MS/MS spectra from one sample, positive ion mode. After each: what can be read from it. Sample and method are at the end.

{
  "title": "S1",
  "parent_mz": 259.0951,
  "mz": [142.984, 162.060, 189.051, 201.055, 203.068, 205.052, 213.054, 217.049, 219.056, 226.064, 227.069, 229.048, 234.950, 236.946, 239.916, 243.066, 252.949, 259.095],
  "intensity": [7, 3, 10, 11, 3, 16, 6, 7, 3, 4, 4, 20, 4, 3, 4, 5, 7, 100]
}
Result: Best ion formula, uncertain: C15H15O4+. RT = 1.3 min

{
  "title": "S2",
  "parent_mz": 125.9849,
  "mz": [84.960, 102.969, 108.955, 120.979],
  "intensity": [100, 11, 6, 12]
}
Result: Probably not a sample metabolite as such: calcium adduct ion, CaC3H4NO2+. RT = 1.4 min

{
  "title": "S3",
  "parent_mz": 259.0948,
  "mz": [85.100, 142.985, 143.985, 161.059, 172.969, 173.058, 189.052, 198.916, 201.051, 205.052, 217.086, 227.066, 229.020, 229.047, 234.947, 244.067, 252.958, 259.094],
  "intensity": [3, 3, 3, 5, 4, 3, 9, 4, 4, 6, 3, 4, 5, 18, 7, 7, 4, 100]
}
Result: The ion is C15H15O4+. This scan alone may not settle the call. RT = 1.5 min

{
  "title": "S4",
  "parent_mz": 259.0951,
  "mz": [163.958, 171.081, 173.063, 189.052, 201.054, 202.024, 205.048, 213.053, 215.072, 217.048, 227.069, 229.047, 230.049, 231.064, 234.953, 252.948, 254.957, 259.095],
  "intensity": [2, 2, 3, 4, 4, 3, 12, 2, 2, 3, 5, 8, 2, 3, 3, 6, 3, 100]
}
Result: Best ion formula, uncertain: C15H15O4+. RT = 1.3 min

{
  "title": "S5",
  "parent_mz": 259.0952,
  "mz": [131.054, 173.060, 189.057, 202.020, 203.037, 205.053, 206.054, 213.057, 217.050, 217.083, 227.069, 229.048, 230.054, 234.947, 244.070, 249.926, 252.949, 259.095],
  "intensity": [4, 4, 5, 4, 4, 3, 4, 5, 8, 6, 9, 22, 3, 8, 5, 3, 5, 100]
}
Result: Best ion formula, uncertain: C15H15O4+. RT = 1.4 min

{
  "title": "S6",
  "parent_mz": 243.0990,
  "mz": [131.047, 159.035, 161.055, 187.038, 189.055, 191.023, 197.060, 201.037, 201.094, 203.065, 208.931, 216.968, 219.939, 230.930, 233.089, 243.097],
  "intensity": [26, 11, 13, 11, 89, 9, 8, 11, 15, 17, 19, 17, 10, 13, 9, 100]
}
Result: Best ion formula, uncertain: C13H16NaO3+. RT = 1.4 min

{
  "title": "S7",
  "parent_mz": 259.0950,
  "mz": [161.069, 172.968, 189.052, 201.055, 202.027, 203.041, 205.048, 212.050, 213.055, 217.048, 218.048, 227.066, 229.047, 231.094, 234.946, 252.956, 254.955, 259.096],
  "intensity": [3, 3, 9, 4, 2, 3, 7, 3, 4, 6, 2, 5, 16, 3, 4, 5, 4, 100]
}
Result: The ion is C15H15O4+. This scan alone may not settle the call. RT = 1.3 min

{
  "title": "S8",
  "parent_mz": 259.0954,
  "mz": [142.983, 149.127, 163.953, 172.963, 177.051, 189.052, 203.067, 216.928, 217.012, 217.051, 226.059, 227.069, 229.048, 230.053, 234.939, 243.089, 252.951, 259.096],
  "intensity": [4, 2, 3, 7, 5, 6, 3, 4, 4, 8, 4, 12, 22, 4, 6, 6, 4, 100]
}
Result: Best ion formula, uncertain: C15H15O4+. RT = 1.3 min

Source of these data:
Organism or sample type: Citrus sinensis
Mass spectrometer: maXis 4G
Preparation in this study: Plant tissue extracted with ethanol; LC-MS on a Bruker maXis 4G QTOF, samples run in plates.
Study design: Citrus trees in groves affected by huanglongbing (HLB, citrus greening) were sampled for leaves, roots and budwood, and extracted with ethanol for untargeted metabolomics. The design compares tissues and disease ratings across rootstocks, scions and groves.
Strain: Temple
Hlb disease rating: 3
Material: Leaf
Genotype: rootstock: Cleopatra Mandarin
Project: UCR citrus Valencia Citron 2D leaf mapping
